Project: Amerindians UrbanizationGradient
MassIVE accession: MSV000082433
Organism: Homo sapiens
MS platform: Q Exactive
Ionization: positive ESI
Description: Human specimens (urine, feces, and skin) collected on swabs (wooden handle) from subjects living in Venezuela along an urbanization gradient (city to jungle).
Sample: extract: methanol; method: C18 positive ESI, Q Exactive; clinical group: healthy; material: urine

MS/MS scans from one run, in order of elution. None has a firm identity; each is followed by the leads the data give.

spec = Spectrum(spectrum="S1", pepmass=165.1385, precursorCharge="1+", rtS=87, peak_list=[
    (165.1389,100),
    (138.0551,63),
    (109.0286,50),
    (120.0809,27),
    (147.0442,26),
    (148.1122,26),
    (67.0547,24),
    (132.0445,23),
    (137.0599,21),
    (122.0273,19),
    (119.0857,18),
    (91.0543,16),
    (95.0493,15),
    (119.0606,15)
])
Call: Ion formula probably C10H17N2+.

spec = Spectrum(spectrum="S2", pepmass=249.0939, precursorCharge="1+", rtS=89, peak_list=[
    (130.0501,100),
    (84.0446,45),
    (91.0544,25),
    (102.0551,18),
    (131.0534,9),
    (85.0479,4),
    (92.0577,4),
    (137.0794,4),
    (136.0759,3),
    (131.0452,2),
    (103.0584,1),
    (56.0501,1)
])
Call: Low-mass fragments fit 102.0551 C4H8NO2+, 91.0544 C7H7+. Formula: undetermined. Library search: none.

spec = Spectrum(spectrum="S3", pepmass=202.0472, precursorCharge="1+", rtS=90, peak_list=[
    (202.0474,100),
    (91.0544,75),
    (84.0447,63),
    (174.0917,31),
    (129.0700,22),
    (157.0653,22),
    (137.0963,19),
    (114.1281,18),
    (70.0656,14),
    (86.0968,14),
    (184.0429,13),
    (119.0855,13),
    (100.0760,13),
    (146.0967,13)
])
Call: Ion formula probably C9H9NNaO3+. This ion alone may not settle the call.

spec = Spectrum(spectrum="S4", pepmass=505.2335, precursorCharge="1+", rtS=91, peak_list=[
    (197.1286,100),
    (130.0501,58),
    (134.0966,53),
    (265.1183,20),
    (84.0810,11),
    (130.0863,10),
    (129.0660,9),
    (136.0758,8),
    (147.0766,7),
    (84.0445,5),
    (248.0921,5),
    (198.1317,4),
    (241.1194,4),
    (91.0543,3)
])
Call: Low-mass fragments fit 147.0766 C5H11N2O3+, 136.0758 C8H10NO+, 134.0966 C9H12N+, 130.0863 C6H12NO2+, 130.0501 C5H8NO3+, 129.0660 C5H9N2O2+, 84.0810 C5H10N+, 84.0445 C4H6NO+. Formula: undetermined. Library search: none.

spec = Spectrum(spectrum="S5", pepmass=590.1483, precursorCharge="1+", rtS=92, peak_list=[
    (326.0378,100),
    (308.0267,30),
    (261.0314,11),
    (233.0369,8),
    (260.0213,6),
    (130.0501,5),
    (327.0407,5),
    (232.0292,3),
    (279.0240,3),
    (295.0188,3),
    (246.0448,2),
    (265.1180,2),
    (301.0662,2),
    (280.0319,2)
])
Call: Low-mass fragments fit 130.0501 C5H8NO3+. Candidate ion formulas, none certain: C22H28N3O16+ 0.08. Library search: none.

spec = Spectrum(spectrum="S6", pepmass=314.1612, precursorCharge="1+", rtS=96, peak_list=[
    (85.0287,100,"C4H5O2+"),
    (314.1595,68,"precursor"),
    (153.0549,17,"C8H9O3+"),
    (59.0735,17),
    (135.0442,17,"C8H7O2+"),
    (182.0498,16),
    (60.0813,16,"C3H10N+"),
    (107.0493,14,"C7H7O+"),
    (125.0599,13,"C7H9O2+"),
    (58.0657,11,"C3H8N+"),
    (151.0868,9),
    (79.0546,7,"C6H7+"),
    (100.0759,7,"C5H10NO+"),
    (109.0650,6,"C7H9O+")
])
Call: A weak lead: CAR 8:3;O2, C15H23NO6, [M+H]+.

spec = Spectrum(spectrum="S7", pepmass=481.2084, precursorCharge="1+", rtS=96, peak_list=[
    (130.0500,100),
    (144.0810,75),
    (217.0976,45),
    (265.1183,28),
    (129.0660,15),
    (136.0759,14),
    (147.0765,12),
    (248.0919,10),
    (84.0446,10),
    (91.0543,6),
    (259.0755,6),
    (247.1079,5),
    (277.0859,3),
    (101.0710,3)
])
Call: Low-mass fragments fit 147.0765 C5H11N2O3+, 144.0810 C10H10N+, 136.0759 C8H10NO+, 130.0500 C5H8NO3+, 129.0660 C5H9N2O2+, 91.0543 C7H7+, 84.0446 C4H6NO+. Candidate ion formulas, none certain: C25H29N4O6+ 0.14. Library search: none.

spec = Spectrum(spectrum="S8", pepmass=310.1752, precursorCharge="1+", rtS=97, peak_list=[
    (130.0500,100,"C5H8NO3+"),
    (265.1183,17,"C13H17N2O4+ (loss of C2H7N)"),
    (129.0660,15,"C5H9N2O2+"),
    (136.0759,15,"C8H10NO+"),
    (147.0766,13,"C5H11N2O3+"),
    (84.0446,12,"C4H6NO+"),
    (91.0543,7,"C7H7+"),
    (248.0918,7),
    (247.1078,4,"C13H15N2O3+ (loss of C2H9NO)"),
    (101.0711,3),
    (83.0606,3),
    (131.0536,2),
    (219.1133,2),
    (134.0601,2)
])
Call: Ion formula probably C15H24N3O4+. Likely class: Carboxylic acids and derivatives.
